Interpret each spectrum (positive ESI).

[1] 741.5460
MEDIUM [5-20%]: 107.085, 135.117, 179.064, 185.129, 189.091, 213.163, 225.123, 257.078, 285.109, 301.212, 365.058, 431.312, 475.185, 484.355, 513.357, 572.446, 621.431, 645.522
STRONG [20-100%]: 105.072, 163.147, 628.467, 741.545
Small ions: 135.117 C10H15+. RT = 16.6 min

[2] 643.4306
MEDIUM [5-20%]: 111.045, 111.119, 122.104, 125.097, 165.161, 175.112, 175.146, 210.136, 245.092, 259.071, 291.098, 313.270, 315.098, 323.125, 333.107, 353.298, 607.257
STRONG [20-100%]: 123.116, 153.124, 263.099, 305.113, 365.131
Small ions: 125.097 C8H13O+, 123.116 C9H15+. RT = 16.8 min

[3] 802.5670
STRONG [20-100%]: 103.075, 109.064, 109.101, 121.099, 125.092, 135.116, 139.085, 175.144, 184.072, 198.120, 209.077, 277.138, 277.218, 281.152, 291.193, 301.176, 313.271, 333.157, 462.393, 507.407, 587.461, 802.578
Small ions: 135.116 C10H15+, 109.101 C8H13+. RT = 16.2 min

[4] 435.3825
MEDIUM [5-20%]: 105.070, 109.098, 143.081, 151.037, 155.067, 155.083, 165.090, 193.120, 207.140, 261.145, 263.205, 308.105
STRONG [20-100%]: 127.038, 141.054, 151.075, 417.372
Ranked ion formulas (unconfirmed): C26H52NaO3+ 0.08. Mass differences fit H2O to 417.372. Small ions: 105.070 C8H9+. RT = 16.8 min

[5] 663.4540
WEAK [0-5%]: 111.114
MEDIUM [5-20%]: 203.173, 250.171, 383.138 [C22H24O4P+], 522.393, 551.316
STRONG [20-100%]: 111.080 [C7H11O+], 185.133 [C14H17+], 439.200 [C26H32O4P+], 454.333, 495.266 [C30H40O4P+]
Likely Tris(2,4-di-tert-butylphenyl)phosphate, CC(C)(C)c1ccc(OP(=O)(Oc2ccc(C(C)(C)C)cc2C(C)(C)C)Oc2ccc(C(C)(C)C)cc2C(C)(C)C)c(C(C)(C)C)c1 (C42H63O4P, [M+H]+). Likely class: Organic phosphoric acids and derivatives. Estimated probability 0.73. RT = 17.3 min.
Candidates for C42H63O4P [M+H]+, with the chance of each: Tris(2,4-di-tert-butylphenyl)phosphate, CC(C)(C)c1ccc(OP(=O)(Oc2ccc(C(C)(C)C)cc2C(C)(C)C)Oc2ccc(C(C)(C)C)cc2C(C)(C)C)c(C(C)(C)C)c1, p=73% | none of these, p=27%

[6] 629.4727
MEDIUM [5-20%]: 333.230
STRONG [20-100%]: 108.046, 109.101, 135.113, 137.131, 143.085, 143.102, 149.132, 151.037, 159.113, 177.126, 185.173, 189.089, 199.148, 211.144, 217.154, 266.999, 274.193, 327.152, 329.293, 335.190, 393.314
Small ions: 149.132 C11H17+, 109.101 C8H13+. RT = 16.4 min

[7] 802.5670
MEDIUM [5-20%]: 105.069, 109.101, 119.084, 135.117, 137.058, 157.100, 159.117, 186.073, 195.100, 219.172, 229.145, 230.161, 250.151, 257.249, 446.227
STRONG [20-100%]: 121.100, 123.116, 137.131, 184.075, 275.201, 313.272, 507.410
Small ions: 159.117 C12H15+, 135.117 C10H15+, 123.116 C9H15+, 109.101 C8H13+. RT = 16.1 min

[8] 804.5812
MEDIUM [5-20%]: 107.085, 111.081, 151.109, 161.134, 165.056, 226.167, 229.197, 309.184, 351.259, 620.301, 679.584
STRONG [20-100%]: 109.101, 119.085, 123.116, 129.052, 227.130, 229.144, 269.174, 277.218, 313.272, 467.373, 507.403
Small ions: 123.116 C9H15+, 119.085 C9H11+, 109.101 C8H13+. RT = 16.5 min

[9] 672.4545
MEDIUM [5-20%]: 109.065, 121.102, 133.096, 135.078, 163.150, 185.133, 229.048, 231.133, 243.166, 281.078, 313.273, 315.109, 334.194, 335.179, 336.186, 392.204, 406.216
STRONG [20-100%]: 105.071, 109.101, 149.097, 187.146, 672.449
Small ions: 149.097 C10H13O+, 121.102 C9H13+, 109.101 C8H13+. RT = 16.0 min

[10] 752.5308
MEDIUM [5-20%]: 107.085 [C8H11+], 123.116 [C9H15+], 135.118, 146.057 [C7H9NNaO+], 168.074, 185.131 [C14H17+], 201.124 [C12H18NaO+], 213.164 [C16H21+], 249.185 [C16H25O2+], 256.160, 276.263 [C17H35NNa+], 346.244, 415.252 [C18H39O10+], 526.328 [C26H49NNaO8+], 536.466, 558.483, 578.238, 734.560
STRONG [20-100%]: 133.100 [C10H13+], 217.032, 576.495 [C34H67NNaO4+], 752.525 [precursor]
C40H75NNaO10+; most likely C40H75NO10 as [M+Na]+. No structure assigned. Another ion of the same compound would help confirm this. Estimated probability 0.72. RT = 16.8 min

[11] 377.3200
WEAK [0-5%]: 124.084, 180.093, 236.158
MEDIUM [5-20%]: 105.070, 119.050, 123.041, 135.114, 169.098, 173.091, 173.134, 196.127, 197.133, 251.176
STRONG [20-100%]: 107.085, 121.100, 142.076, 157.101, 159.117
Small ions: 159.117 C12H15+, 157.101 C12H13+, 105.070 C8H9+. RT = 16.1 min

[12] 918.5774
WEAK [0-5%]: 471.237 [C27H35O7+]
MEDIUM [5-20%]: 127.072, 161.134, 173.132 [C13H17+], 241.195 [C18H25+], 292.226 [C18H30NO2+], 299.194, 402.257
STRONG [20-100%]: 127.038 [C6H7O3+], 145.049 [C6H9O4+], 163.059 [C6H11O5+], 397.381 [C29H49+]
C47H84NO16+; most likely C47H80O16 as [M+NH4]+. No structure assigned. Likely class: Steroids and steroid derivatives. Estimated probability 0.81. RT = 16.3 min.
Candidates for C47H80O16 [M+NH4]+, with the chance of each: CCC(CCC(C)C1CCC2C3CC=C4CC(OC5OC(COC6OC(CO)C(O)C(O)C6O)C(O)C(O)C5OC5OC(CO)C(O)C(O)C5O)CCC4(C)C3CCC12C)C(C)C, p=20% | CCC(CCC(C)C1CCC2C3C=CC4CC(OC5OC(COC6OC(CO)C(O)C(O)C6O)C(O)C(O)C5OC5OC(CO)C(O)C(O)C5O)CCC4(C)C3CCC12C)C(C)C, p=10% | CCC(CCC(C)C1CCC2C3CC=C4CC(OC5OC(CO)C(OC6OC(CO)C(OC7OC(CO)C(O)C(O)C7O)C(O)C6O)C(O)C5O)CCC4(C)C3CCC12C)C(C)C, p=4% | none of these, p=66%

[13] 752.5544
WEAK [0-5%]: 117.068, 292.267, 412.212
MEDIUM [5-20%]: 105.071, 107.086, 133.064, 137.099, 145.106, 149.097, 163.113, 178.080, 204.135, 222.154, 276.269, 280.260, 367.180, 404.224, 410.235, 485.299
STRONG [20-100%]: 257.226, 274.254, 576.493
Small ions: 149.097 C10H13O+, 107.086 C8H11+. RT = 16.8 min

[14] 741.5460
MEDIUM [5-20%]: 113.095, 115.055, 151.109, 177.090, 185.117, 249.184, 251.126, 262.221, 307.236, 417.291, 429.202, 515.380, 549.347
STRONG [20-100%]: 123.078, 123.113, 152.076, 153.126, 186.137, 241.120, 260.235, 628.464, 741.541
Not annotated. RT = 16.6 min

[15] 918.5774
WEAK [0-5%]: 121.102 [C9H13+], 191.101, 227.177 [C17H23+], 728.487 [C39H70NO11+]
MEDIUM [5-20%]: 104.069, 124.085, 127.037, 175.149 [C13H19+], 195.100 [C11H15O3+], 237.110 [C13H17O4+], 293.210 [C18H29O3+], 325.110 [C12H21O10+], 436.381, 491.434, 604.296 [C28H46NO13+]
STRONG [20-100%]: 145.050 [C6H9O4+], 163.060 [C6H11O5+], 397.382 [C29H49+]
C47H84NO16+; most likely C47H80O16 as [M+NH4]+. No structure assigned. Likely class: Steroids and steroid derivatives. Estimated probability 0.81. RT = 16.3 min.
Candidates for C47H80O16 [M+NH4]+, with the chance of each: CCC(CCC(C)C1CCC2C3CC=C4CC(OC5OC(COC6OC(CO)C(O)C(O)C6O)C(O)C(O)C5OC5OC(CO)C(O)C(O)C5O)CCC4(C)C3CCC12C)C(C)C, p=29% | CCC(CCC(C)C1CCC2C3C=CC4CC(OC5OC(COC6OC(CO)C(O)C(O)C6O)C(O)C(O)C5OC5OC(CO)C(O)C(O)C5O)CCC4(C)C3CCC12C)C(C)C, p=13% | CCC(CCC(C)C1CCC2C3CC=C4CC(OC5OC(CO)C(OC6OC(CO)C(OC7OC(CO)C(O)C(O)C7O)C(O)C6O)C(O)C5O)CCC4(C)C3CCC12C)C(C)C, p=3% | none of these, p=55%

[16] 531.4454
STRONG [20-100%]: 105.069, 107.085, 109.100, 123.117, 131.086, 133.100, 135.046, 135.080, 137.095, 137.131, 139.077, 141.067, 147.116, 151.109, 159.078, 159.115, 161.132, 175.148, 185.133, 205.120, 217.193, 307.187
Small ions: 161.132 C12H17+, 133.100 C10H13+, 131.086 C10H11+, 123.117 C9H15+, 105.069 C8H9+. RT = 16.1 min

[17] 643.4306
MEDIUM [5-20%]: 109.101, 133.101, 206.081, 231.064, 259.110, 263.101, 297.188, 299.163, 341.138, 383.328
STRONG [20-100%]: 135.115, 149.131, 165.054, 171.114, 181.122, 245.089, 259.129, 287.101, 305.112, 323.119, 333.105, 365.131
Small ions: 133.101 C10H13+, 109.101 C8H13+. RT = 16.8 min

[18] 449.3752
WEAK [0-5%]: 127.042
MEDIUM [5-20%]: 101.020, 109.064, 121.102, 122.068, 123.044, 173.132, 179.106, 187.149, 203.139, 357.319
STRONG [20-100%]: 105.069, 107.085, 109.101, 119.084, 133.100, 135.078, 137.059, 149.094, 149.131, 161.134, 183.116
Small ions: 173.132 C13H17+, 133.100 C10H13+, 121.102 C9H13+, 109.101 C8H13+, 107.085 C8H11+, 105.069 C8H9+. RT = 16.2 min

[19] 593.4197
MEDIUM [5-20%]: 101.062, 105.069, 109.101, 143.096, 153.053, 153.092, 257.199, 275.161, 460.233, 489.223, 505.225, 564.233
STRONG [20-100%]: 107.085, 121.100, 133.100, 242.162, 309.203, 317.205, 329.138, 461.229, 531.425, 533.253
Small ions: 153.092 C9H13O2+, 133.100 C10H13+, 109.101 C8H13+, 105.069 C8H9+. RT = 16.3 min

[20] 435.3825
MEDIUM [5-20%]: 125.057, 134.106, 147.116 [C11H15+], 187.084, 193.120 [C12H17O2+], 233.117, 240.170
STRONG [20-100%]: 107.085 [C8H11+], 112.009, 129.071, 165.090 [C10H13O2+], 192.114, 417.373 [C28H49O2+ (H2O lost)]
Best ion formula, uncertain: C28H51O3+. A better scan would help confirm this. Estimated probability 0.80. RT = 16.6 min

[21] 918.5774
WEAK [0-5%]: 105.069 [C8H9+], 189.087
MEDIUM [5-20%]: 135.078, 149.131 [C11H17+], 203.183, 221.155, 474.349, 918.573 [precursor]
STRONG [20-100%]: 127.037 [C6H7O3+], 145.050 [C6H9O4+], 163.060 [C6H11O5+], 397.381 [C29H49+]
C47H84NO16+; most likely C47H80O16 as [M+NH4]+. No structure assigned. Estimated probability 0.74. RT = 16.3 min.
Candidates for C47H80O16 [M+NH4]+, with the chance of each: CCC(CCC(C)C1CCC2C3CC=C4CC(OC5OC(COC6OC(CO)C(O)C(O)C6O)C(O)C(O)C5OC5OC(CO)C(O)C(O)C5O)CCC4(C)C3CCC12C)C(C)C, p=38% | CCC(CCC(C)C1CCC2C3C=CC4CC(OC5OC(COC6OC(CO)C(O)C(O)C6O)C(O)C(O)C5OC5OC(CO)C(O)C(O)C5O)CCC4(C)C3CCC12C)C(C)C, p=10% | none of these, p=52%

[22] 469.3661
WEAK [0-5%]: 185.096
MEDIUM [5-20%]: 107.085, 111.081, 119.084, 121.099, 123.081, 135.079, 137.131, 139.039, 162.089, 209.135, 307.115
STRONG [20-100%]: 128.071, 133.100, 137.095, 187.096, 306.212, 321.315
Ranked ion formulas (unconfirmed): C26H49N2O5+ 0.09. Small ions: 128.071 C6H10NO2+, 111.081 C7H11O+. RT = 16.4 min

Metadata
Organism or sample type: Oldenlandia diffusa
MS platform: 6545 Q-TOF LC/MS
Preparation in this study: 50% ethanol extract; LC-Q-TOF (Agilent 6545), positive ion mode, data-dependent acquisition.
Material: herbal medicine (traditional Chinese medicine) extract
Extract: 50% ethanol
Data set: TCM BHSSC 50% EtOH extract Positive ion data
